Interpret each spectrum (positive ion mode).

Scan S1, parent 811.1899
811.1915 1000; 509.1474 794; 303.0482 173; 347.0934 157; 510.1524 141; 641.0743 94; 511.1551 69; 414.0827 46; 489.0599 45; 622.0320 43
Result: Ion C33H40NaO22+, likely [M+Na]+ of C33H40O22; structure open. Likely class: Flavonoids. Retention 224 s.
Chance of each structure for C33H40O22 [M+Na]+: Quercetin 3-sophorotrioside, O=c1c(OC2OC(CO)C(O)C(O)C2OC2OC(CO)C(O)C(O)C2OC2OC(CO)C(O)C(O)C2O)c(-c2ccc(O)c(O)c2)oc2cc(O)cc(O)c12 (9%) | O=c1c(O)c(-c2ccc(O)c(O)c2)oc2cc(OC3OC(CO)C(OC4OC(CO)C(OC5OC(CO)C(O)C(O)C5O)C(O)C4O)C(O)C3O)cc(O)c12 (3%) | O=c1c(OC2OC(COC3OC(CO)C(OC4OC(CO)C(O)C(O)C4O)C(O)C3O)C(O)C(O)C2O)c(-c2ccc(O)c(O)c2)oc2cc(O)cc(O)c12 (in silico) (3%) | not listed (85%)
Annotated peaks: 811.1915 precursor | 347.0934 C12H20NaO10+

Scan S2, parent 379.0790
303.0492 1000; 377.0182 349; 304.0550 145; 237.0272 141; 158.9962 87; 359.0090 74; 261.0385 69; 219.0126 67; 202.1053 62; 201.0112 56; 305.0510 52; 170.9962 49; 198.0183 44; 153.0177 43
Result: Best ion formula, uncertain: C19H16NaO7+. This ion alone may not settle the call. Retention 225 s.
Annotated peaks: 303.0492 C15H11O7+ (loss of C4H5Na) | 261.0385 C13H9O6+ | 153.0177 C7H5O4+

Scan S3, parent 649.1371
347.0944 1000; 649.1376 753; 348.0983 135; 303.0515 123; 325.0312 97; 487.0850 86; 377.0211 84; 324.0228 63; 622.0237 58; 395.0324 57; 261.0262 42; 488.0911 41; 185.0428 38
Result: Likely Quercetin 3-O-sophoroside, O=c1c(OC2OC(CO)C(O)C(O)C2OC2OC(CO)C(O)C(O)C2O)c(-c2ccc(O)c(O)c2)oc2cc(O)cc(O)c12 or a close isomer (C27H30O17, [M+Na]+). Likely class: Flavonoids. Retention 227 s.
Chance of each structure for C27H30O17 [M+Na]+: Quercetin 3-gentiobioside, O=c1c(OC2OC(COC3OC(CO)C(O)C(O)C3O)C(O)C(O)C2O)c(-c2ccc(O)c(O)c2)oc2cc(O)cc(O)c12 (10%) | Quercetin 3-O-sophoroside, O=c1c(OC2OC(CO)C(O)C(O)C2OC2OC(CO)C(O)C(O)C2O)c(-c2ccc(O)c(O)c2)oc2cc(O)cc(O)c12 (3%) | not listed (87%)
Annotated peaks: 649.1376 precursor | 347.0944 C12H20NaO10+ | 325.0312 C15H10NaO7+

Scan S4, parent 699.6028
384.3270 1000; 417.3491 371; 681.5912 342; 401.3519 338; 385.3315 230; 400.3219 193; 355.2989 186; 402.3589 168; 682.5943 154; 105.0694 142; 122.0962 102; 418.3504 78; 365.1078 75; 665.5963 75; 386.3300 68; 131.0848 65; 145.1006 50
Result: Precursor loses H2O to 681.5912. Low-mass fragments fit 131.0848 C10H11+, 122.0962 C8H12N+, 105.0694 C8H9+. No formula scored well. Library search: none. Retention 579 s.

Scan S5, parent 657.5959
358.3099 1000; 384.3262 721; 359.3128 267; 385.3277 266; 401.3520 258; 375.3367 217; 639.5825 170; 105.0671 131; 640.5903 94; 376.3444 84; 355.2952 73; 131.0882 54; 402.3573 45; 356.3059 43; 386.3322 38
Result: Best ion formula, uncertain: C42H77N2O3+. Retention 631 s.
Annotated peaks: 639.5825 C42H75N2O2+ (loss of H2O) | 401.3520 C26H45N2O+ | 384.3262 C26H42NO+ | 375.3367 C24H43N2O+ | 358.3099 C24H40NO+ | 355.2952 C20H39N2O3+

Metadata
Source given for the study: food metagenome
Acquired on: maXis
Preparation in this study: Standard global foodomics ethanol extraction; C18 reversed-phase UHPLC; Bruker maXis Impact QTOF, positive polarity LC-MS/MS.
Run details: material: Lemon Berry Acai soda; extract: ethanol extraction; method: C18 RP-UHPLC, positive mode, Bruker maXis Impact; beverage category: fruit
Title: GFOP beverage
